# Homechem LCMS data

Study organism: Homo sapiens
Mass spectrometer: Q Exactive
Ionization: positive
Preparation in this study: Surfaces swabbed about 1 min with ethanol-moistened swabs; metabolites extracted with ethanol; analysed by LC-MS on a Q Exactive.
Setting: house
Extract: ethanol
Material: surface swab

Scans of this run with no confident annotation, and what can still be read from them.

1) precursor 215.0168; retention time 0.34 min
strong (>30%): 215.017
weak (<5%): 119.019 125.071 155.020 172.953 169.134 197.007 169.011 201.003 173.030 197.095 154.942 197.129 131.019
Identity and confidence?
Ion formula probably C6H8NaO7+.

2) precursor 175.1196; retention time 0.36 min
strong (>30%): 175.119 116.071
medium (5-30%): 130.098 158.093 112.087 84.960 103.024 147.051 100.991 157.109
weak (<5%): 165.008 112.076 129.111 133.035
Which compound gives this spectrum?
Likely Arginine, NC(N)=NCCCC(N)C(=O)O (C6H14N4O2, [M+H]+). Class: Carboxylic acids and derivatives.
Candidates for C6H14N4O2 [M+H]+, with the chance of each: Arginine, NC(N)=NCCCC(N)C(=O)O: 0.79; something else: 0.21
Annotated peaks: 112.087: C5H10N3+ (loss of CH5NO2); 116.071: C5H10NO2+ (*CCCC(N)C(=O)O); 130.098: C5H12N3O+ (loss of CH3NO); 157.109: C6H13N4O+ (loss of H2O); 158.093: C6H12N3O2+ (loss of NH3); 175.119: C6H15N4O2+ (precursor)

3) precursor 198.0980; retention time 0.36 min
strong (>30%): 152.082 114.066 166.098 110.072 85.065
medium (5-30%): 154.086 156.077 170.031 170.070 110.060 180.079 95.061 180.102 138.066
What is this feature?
Ion formula probably C6H16NO6+. This scan alone may not settle the call. Much of the strong signal is not assigned to this ion.

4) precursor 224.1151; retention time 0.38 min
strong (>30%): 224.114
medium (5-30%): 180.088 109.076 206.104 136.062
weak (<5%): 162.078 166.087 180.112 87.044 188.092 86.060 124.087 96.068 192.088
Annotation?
Ion C9H14N5O2+, likely [M+H]+ of C9H13N5O2; structure open.
Annotated peaks: 86.060: C4H8NO+ (loss of C5H6N4O); 87.044: C4H7O2+ (loss of C5H7N5); 109.076: C6H9N2+ (loss of C3H5N3O2); 124.087: C6H10N3+ (loss of C3H4N2O2); 136.062: C5H6N5+ (loss of C4H8O2); 162.078: C7H8N5+ (loss of C2H6O2); 180.088: C7H10N5O+ (loss of C2H4O); 192.088: C8H10N5O+ (loss of CH4O); 206.104: C9H12N5O+ (loss of H2O); 224.114: C9H14N5O2+ (precursor)

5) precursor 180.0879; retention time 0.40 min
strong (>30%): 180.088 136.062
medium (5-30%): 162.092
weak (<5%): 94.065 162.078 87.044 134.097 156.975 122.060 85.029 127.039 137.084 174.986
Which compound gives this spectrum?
Ion formula probably C7H10N5O+.
Candidates for C7H9N5O [M+H]+, with the chance of each: 2-(6-aminopurin-9-yl)ethanol, Nc1ncnc2c1ncn2CCO: 0.29; 2-(6-imino-7H-purin-1-yl)ethanol, N=c1c2[nH]cnc2ncn1CCO: 0.11; something else: 0.60
Annotated peaks: 136.062: C5H6N5+ (loss of C2H4O); 162.078: C7H8N5+ (loss of H2O); 180.088: C7H10N5O+ (precursor)

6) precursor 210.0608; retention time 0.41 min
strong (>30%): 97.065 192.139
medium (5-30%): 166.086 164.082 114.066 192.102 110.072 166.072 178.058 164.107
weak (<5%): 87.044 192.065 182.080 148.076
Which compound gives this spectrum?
Precursor loses CO2 to 166.072. Fragments with one fitting formula: 114.066 C4H8N3O+, 110.072 C5H8N3+.

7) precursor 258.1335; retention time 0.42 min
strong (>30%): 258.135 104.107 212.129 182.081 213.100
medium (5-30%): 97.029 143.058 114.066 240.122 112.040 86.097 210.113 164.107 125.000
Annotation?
Ion C12H20NO5+, likely [M+H]+ of C12H19NO5; structure open.
Annotated peaks: 86.097: C5H12N+ (loss of C7H8O5); 97.029: C5H5O2+ (loss of C7H15NO3); 104.107: C5H14NO+ (loss of C7H6O4); 112.040: C5H6NO2+ (loss of C7H14O3); 164.107: C10H14NO+ (loss of C2H6O4); 182.081: C9H12NO3+ (loss of C3H8O2); 210.113: C11H16NO3+ (loss of CH4O2); 212.129: C11H18NO3+ (loss of CH2O2); 213.100: C10H15NO4+•; 258.135: C12H20NO5+ (precursor)

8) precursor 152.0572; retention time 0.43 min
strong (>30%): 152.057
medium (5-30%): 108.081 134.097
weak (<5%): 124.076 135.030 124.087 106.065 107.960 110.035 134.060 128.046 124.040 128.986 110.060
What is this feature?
Composition C5H6N5O+; not identified further.

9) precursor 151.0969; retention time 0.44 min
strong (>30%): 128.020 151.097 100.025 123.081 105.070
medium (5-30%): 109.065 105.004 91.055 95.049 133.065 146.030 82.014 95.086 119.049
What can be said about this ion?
Ion formula probably C6H15O4+. Much of the strong signal is not assigned to this ion.

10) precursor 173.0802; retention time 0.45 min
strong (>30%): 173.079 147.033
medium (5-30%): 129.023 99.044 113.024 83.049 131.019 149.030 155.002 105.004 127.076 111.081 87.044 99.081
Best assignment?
Precursor loses CH2O2 to 127.076. Fragments with one fitting formula: 127.076 C7H11O2+, 113.024 C5H5O3+, 111.081 C7H11O+, 99.081 C6H11O+, 99.044 C5H7O2+, 87.044 C4H7O2+, 83.049 C5H7O+.

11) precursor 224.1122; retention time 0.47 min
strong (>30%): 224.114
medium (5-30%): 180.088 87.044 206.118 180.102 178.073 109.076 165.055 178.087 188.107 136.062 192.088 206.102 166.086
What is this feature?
Precursor loses H2O to 206.102. Fragments with one fitting formula: 87.044 C4H7O2+.

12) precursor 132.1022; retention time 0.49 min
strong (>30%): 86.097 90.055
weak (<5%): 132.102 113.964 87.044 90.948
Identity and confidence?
Tentatively Leucine, CC(C)CC(N)C(=O)O or a related isomer (C6H13NO2, [M+H]+). Class: Carboxylic acids and derivatives.
Candidates for C6H13NO2 [M+H]+, with the chance of each: Leucine, CC(C)CC(N)C(=O)O: 0.55; Isoleucine, CCC(C)C(N)C(=O)O: 0.06; something else: 0.39
Annotated peaks: 86.097: C5H12N+ (loss of CH2O2); 90.055: C3H8NO2+ (loss of C3H6); 132.102: C6H14NO2+ (precursor)

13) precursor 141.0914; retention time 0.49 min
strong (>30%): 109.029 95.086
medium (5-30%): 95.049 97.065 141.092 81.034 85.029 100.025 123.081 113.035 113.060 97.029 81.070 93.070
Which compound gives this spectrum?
Composition C8H13O2+; not identified further.

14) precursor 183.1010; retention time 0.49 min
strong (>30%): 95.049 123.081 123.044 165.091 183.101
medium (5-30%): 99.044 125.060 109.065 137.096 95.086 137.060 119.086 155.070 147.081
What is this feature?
Ion C10H15O3+, likely [M+H]+ of C10H14O3; structure open.
Annotated peaks: 95.049: C6H7O+ (loss of C4H8O2); 95.086: C7H11+ (loss of C3H4O3); 99.044: C5H7O2+ (loss of C5H8O); 109.065: C7H9O+ (loss of C3H6O2); 119.086: C9H11+ (loss of CH2O2 + H2O); 123.044: C7H7O2+ (loss of C3H8O); 123.081: C8H11O+ (loss of C2H4O2); 125.060: C7H9O2+ (loss of C3H6O); 137.060: C8H9O2+ (loss of C2H6O); 137.096: C9H13O+ (loss of CH2O2); 147.081: C10H11O+ (loss of 2 H2O); 155.070: C8H11O3+ (loss of C2H4); 165.091: C10H13O2+ (loss of H2O); 183.101: C10H15O3+ (precursor)

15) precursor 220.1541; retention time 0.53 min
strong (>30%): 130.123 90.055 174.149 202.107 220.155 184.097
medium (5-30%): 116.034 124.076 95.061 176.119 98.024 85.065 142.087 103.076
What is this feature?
Ion C10H22NO4+, likely [M+H]+ of C10H21NO4; structure open. Class: Carboxylic acids and derivatives.
Candidates for C10H21NO4 [M+H]+, with the chance of each: CC(C)CC(C(=O)O)N(CCO)CCO (in silico): 0.13; CCC(C)C(C(=O)O)N(CCO)CCO (in silico): 0.04; something else: 0.83
Annotated peaks: 85.065: C5H9O+ (loss of C5H13NO3); 90.055: C3H8NO2+ (loss of C7H14O2); 98.024: C4H4NO2+ (loss of C6H18O2); 103.076: C5H11O2+ (loss of C5H11NO2); 116.034: C4H6NO3+ (loss of C6H16O); 124.076: C7H10NO+ (loss of C3H12O3); 130.123: C7H16NO+ (loss of C3H6O3); 142.087: C7H12NO2+ (loss of C3H10O2); 174.149: C9H20NO2+ (loss of CH2O2); 220.155: C10H22NO4+ (precursor)

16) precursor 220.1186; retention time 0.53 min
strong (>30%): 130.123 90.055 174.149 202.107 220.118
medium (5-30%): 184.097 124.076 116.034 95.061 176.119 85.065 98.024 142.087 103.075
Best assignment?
[M+H]+ of C9H17NO5; probably pantothenic acid, CC(C)(CO)C(O)C(=O)NCCC(=O)O or a near isomer.
Candidates for C9H17NO5 [M+H]+, with the chance of each: pantothenic acid, CC(C)(CO)C(O)C(=O)NCCC(=O)O: 0.49; something else: 0.51
Annotated peaks: 85.065: C5H9O+ (loss of C4H9NO4); 90.055: C3H8NO2+ (loss of C6H10O3); 98.024: C4H4NO2+ (loss of C5H14O3); 103.075: C5H11O2+ (loss of C4H7NO3); 116.034: C4H6NO3+ (loss of C5H12O2); 124.076: C7H10NO+ (loss of C2H8O4); 130.123: C7H16NO+ (loss of C2H2O4); 142.087: C7H12NO2+ (loss of C2H6O3); 184.097: C9H14NO3+ (loss of 2 H2O); 202.107: C9H16NO4+ (loss of H2O); 220.118: C9H18NO5+ (precursor)

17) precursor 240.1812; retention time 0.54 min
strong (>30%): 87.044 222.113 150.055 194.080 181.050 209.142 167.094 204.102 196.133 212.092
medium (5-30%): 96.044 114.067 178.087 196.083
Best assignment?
Composition C10H26NO5+; not identified further. This scan alone may not settle the call.

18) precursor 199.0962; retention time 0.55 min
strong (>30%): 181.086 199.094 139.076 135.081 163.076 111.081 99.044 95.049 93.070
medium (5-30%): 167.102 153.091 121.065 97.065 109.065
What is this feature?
Precursor loses H2O to 181.086, 2 H2O to 163.076, C2H4O2 to 139.076, CH2O2 + H2O to 135.081. Fragments with one fitting formula: 153.091 C9H13O2+, 135.081 C9H11O+, 121.065 C8H9O+, 111.081 C7H11O+, 109.065 C7H9O+, 99.044 C5H7O2+, 97.065 C6H9O+, 95.049 C6H7O+, 93.070 C7H9+.

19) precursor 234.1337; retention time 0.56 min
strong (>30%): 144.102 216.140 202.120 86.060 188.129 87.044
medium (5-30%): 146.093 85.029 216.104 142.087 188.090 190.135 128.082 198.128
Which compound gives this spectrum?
Ion formula probably C10H20NO5+. This scan alone may not settle the call.
Annotated peaks: 85.029: C4H5O2+ (loss of C6H15NO3); 86.060: C4H8NO+ (loss of C6H12O4); 87.044: C4H7O2+ (loss of C6H13NO3); 142.087: C7H12NO2+ (loss of C3H8O3); 144.102: C7H14NO2+ (loss of C3H6O3); 188.129: C9H18NO3+ (loss of CH2O2)

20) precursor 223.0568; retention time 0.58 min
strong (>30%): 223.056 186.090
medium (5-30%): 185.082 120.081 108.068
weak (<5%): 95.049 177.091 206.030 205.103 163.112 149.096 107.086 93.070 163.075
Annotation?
Fragments with one fitting formula: 95.049 C6H7O+, 93.070 C7H9+.

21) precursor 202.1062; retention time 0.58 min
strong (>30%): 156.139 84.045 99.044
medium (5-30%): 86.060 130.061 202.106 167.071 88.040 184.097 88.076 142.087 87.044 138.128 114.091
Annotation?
Fragments with one fitting formula: 142.087 C7H12NO2+, 114.091 C6H12NO+, 99.044 C5H7O2+, 88.076 C4H10NO+, 88.040 C3H6NO2+, 87.044 C4H7O2+, 86.060 C4H8NO+, 84.045 C4H6NO+.

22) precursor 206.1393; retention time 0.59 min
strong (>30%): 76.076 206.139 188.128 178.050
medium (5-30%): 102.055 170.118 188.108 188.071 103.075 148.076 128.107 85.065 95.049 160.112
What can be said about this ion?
Likely Dexpanthenol, CC(C)(CO)C(O)C(=O)NCCCO (C9H19NO4, [M+H]+).
Candidates for C9H19NO4 [M+H]+, with the chance of each: Dexpanthenol, CC(C)(CO)C(O)C(=O)NCCCO: 0.71; CC(O)CNC(=O)C(O)C(C)(C)CO (in silico): 0.03; 2,4-dihydroxy-2-(3-hydroxypropylamino)-3,3-dimethylbutanal, CC(C)(CO)C(O)(C=O)NCCCO: 0.03; 2,4-dihydroxy-N-(3-hydroxypropyl)-2,3-dimethylbutanamide, CC(CO)C(C)(O)C(=O)NCCCO: 0.03; something else: 0.20
Annotated peaks: 76.076: C3H10NO+ (loss of C6H10O3); 85.065: C5H9O+ (loss of C4H11NO3); 95.049: C6H7O+ (loss of C3H13NO3); 102.055: C4H8NO2+ (*C(=O)NCCCO); 103.075: C5H11O2+ (*C(O)C(C)(C)CO); 128.107: C7H14NO+ (loss of C2H6O3); 170.118: C9H16NO2+ (loss of 2 H2O); 188.128: C9H18NO3+ (loss of H2O); 206.139: C9H20NO4+ (precursor)

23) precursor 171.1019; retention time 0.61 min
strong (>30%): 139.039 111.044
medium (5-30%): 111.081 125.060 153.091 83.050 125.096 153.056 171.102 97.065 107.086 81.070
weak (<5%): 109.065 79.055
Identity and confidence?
Ion C9H15O3+, likely [M+H]+ of C9H14O3; structure open.
Annotated peaks: 79.055: C6H7+ (loss of C3H8O3); 81.070: C6H9+ (loss of C3H6O3); 83.050: C5H7O+ (loss of C4H8O2); 97.065: C6H9O+ (loss of C3H6O2); 107.086: C8H11+ (loss of CH2O2 + H2O); 109.065: C7H9O+ (loss of C2H6O2); 111.044: C6H7O2+ (loss of C3H8O); 111.081: C7H11O+ (loss of C2H4O2); 125.060: C7H9O2+ (loss of C2H6O); 125.096: C8H13O+ (loss of CH2O2); 153.091: C9H13O2+ (loss of H2O); 171.102: C9H15O3+ (precursor)

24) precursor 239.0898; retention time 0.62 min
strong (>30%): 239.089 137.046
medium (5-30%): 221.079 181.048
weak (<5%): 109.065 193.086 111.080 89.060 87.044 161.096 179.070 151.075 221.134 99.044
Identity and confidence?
Composition C10H16NaO5+; not identified further. This scan alone may not settle the call.

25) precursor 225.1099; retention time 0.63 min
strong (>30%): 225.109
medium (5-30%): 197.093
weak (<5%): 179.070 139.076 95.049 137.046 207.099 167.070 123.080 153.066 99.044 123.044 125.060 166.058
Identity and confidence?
Ion formula probably C10H18NaO4+. This scan alone may not settle the call.

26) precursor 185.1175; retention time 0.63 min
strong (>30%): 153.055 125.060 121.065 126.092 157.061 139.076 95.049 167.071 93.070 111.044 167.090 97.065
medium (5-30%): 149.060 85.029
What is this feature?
Ion C10H17O3+, likely [M+H]+ of C10H16O3; structure open. This scan alone may not settle the call.
Annotated peaks: 85.029: C4H5O2+ (loss of C6H12O); 93.070: C7H9+ (loss of C3H8O3); 95.049: C6H7O+ (loss of C4H10O2); 97.065: C6H9O+ (loss of C4H8O2); 111.044: C6H7O2+ (loss of C4H10O); 121.065: C8H9O+ (loss of C2H8O2); 125.060: C7H9O2+ (loss of C3H8O); 139.076: C8H11O2+ (loss of C2H6O)

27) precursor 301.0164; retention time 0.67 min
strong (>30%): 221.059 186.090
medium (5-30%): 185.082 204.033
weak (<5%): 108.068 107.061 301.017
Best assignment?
Precursor loses SO3 to 221.059. Formula candidates: C10H10ClN4O3S+, score 0.46.

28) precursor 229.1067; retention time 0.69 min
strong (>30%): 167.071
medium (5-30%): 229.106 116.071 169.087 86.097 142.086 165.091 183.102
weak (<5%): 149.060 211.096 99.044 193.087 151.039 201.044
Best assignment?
Fragments with one fitting formula: 169.087 C9H13O3+, 167.071 C9H11O3+, 86.097 C5H12N+.

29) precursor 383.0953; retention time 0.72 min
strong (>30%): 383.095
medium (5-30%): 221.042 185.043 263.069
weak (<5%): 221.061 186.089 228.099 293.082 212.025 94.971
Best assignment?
[M+Na]+ of C15H20O10; probably COc1cc(C(=O)OC2OC(CO)C(O)C(O)C2O)cc(O)c1OC or a near isomer.
Candidates for C15H20O10 [M+Na]+, with the chance of each: Glucosyringic acid, COc1cc(C(=O)O)cc(OC)c1OC1OC(CO)C(O)C(O)C1O: 0.14; Benzoic acid + 1O, 2MeO, O-Hex, COc1cc(C(=O)OC2OC(CO)C(O)C(O)C2O)cc(OC)c1O: 0.11; COc1cc(C(=O)OC2OC(CO)C(O)C(O)C2O)cc(O)c1OC: 0.06; something else: 0.69
Annotated peaks: 185.043: C6H10NaO5+ (loss of C9H10O5); 221.042: C9H10NaO5+ (loss of C6H10O5); 228.099: C11H16O5+•; 383.095: C15H20NaO10+ (precursor)
